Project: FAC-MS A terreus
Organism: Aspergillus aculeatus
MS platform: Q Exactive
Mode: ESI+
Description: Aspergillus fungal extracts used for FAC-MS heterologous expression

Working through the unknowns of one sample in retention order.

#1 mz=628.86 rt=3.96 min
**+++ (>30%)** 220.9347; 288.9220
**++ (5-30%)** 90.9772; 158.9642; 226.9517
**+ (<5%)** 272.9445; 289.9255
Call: Likely inorganic or metal-containing ion.

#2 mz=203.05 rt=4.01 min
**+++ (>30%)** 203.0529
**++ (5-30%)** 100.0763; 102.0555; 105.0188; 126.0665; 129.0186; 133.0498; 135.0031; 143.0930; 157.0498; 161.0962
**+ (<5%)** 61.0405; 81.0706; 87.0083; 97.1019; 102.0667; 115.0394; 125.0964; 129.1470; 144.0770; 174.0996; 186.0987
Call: By mass alone: 115.0394 C5H7O3+, 102.0555 C4H8NO2+, 100.0763 C5H10NO+, 87.0083 C3H3O3+, 81.0706 C6H9+.

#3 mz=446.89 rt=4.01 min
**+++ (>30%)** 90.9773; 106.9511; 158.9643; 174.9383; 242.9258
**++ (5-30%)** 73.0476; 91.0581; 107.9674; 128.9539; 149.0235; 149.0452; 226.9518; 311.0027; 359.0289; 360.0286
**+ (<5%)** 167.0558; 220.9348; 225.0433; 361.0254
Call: Likely inorganic or metal-containing ion.
